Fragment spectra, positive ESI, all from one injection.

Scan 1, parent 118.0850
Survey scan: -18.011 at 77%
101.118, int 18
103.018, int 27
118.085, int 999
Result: The ion is C5H12NO2+. This scan alone may not settle the call. Retention time: 277 s. Energy setting: 7.

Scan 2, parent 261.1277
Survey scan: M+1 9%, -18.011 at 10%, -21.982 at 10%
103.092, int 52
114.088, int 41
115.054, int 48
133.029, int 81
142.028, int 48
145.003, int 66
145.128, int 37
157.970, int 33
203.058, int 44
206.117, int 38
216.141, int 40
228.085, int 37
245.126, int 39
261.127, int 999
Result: Small ions: 115.054 C9H7+. Retention time: 290 s. Energy setting: 18.

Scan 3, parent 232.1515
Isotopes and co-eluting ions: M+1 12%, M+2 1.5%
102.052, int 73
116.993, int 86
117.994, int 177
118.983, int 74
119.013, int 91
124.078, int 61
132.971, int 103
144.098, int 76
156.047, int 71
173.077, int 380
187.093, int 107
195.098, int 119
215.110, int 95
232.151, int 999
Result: The ion is C11H22NO4+. This scan alone may not settle the call. Retention time: 286 s. Energy setting: 16.

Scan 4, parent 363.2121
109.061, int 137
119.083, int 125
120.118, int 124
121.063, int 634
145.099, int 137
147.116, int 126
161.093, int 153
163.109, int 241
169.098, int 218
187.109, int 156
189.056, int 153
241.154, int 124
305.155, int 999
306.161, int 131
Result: The ion is C21H31O5+. This scan alone may not settle the call. The spectrum may be mixed. Retention time: 294 s. Energy setting: 27.

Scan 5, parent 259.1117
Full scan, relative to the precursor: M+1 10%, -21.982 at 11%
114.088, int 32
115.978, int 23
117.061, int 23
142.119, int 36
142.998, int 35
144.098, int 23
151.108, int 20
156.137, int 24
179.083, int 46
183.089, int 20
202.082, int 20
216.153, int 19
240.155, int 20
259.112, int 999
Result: No confident match or formula. Retention time: 283 s. Energy setting: 18.

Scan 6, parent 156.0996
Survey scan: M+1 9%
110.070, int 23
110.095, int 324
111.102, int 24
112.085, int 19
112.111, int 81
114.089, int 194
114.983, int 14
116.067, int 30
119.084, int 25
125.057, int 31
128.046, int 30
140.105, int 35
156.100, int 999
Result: Precursor loses C2H2O to 114.089, CO2 to 112.111, CH2O2 to 110.095. Small ions: 112.111 C7H14N+, 112.085 C5H10N3+, 110.095 C7H12N+, 110.070 C5H8N3+. Retention time: 280 s. Energy setting: 10.

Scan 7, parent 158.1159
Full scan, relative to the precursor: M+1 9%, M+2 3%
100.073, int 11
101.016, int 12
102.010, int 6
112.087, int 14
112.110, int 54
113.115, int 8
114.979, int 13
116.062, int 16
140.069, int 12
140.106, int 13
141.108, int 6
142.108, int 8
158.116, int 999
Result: Best ion formula, uncertain: C8H16NO2+. Retention time: 276 s. Energy setting: 10.

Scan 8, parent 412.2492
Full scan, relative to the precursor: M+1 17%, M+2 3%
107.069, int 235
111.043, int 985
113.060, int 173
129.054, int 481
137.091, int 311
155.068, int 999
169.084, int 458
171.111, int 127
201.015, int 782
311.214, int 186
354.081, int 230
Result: Small ions: 111.043 C6H7O2+, 107.069 C4H11O3+. Retention time: 296 s. Energy setting: 31.

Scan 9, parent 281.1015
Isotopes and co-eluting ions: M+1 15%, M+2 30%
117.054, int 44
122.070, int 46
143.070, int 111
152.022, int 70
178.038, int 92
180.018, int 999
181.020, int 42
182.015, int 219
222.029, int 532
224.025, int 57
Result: Formula candidates: C15H13N4O2+ 0.70. If right, neutral C15H12N4O2, [M+H]+. Precursor loses C3H9N to 222.029. Retention time: 284 s. Energy setting: 20.

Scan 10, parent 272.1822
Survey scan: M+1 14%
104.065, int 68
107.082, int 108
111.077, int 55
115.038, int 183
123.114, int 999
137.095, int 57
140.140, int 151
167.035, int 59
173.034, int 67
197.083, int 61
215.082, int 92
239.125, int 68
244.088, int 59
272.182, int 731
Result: Best ion formula, uncertain: C14H26NO4+. This scan alone may not settle the call. Some main peaks are unassigned, so the spectrum may be mixed. Retention time: 283 s. Energy setting: 19.

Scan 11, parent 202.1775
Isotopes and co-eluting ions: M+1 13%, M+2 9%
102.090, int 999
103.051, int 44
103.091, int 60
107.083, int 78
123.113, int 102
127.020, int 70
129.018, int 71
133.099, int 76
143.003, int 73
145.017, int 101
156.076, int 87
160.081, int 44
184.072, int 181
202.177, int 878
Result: Unknown. Retention time: 291 s. Energy setting: 14.

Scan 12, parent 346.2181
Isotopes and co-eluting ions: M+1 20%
102.090, int 999
103.093, int 185
104.069, int 83
106.084, int 82
123.115, int 393 <C9H15+>
144.098, int 127
145.047, int 490
146.115, int 566
173.090, int 64
189.072, int 84
203.014, int 64
206.099, int 237
246.130, int 538 <C11H20NO5+>
346.217, int 285 <C17H32NO6+ precursor>
Result: Best ion formula, uncertain: C17H32NO6+. The call may need more than this one scan. Estimated probability 0.69. Retention time: 291 s. Energy setting: 25.

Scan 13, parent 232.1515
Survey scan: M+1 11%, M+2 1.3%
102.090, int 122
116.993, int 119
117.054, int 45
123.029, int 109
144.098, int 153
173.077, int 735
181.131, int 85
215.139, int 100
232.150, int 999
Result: Precursor loses C3H9N to 173.077. Retention time: 276 s. Energy setting: 16.

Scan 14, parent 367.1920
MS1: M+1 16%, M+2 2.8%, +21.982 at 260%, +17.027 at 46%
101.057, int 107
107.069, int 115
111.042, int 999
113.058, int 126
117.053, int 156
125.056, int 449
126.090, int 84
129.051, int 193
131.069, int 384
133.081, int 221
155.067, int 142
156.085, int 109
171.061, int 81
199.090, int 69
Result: Small ions: 117.053 C5H9O3+, 107.069 C4H11O3+. Retention time: 296 s. Energy setting: 27.

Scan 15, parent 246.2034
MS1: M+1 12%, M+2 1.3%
102.090, int 999 <C5H12NO+>
103.076, int 61
103.093, int 67
123.114, int 186
129.089, int 110 <C7H13O2+>
146.057, int 74
163.018, int 46
187.096, int 57
246.204, int 832 <C13H28NO3+ precursor>
Result: Ion C13H28NO3+, likely [M+H]+ of C13H27NO3; structure open. This scan alone may not settle the call. Estimated probability 0.89. Retention time: 293 s. Energy setting: 17.
Structure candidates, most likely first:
  0.14 CC1(C)CC(O)CC(C)(C)N1CCOCCO as [M+H]+ (in silico)
  0.04 CC1(C)CC(O)CC(C)(C)N1C(C)(O)CCO as [M+H]+
  0.04 CC(C)(O)CON1C(C)(C)CC(O)CC1(C)C as [M+H]+
  0.03 CC1(C)CC(O)CC(C)(C)[N+]1(CCO)CCO as [M]+
  0.75 none of these

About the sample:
Source: Homo sapiens
Instrument: Agilent 6550 QTOF
Run details: material: follicular fluid; method: RPLC positive mode; fertility status: Control; sample source: Follicular fluid
Study: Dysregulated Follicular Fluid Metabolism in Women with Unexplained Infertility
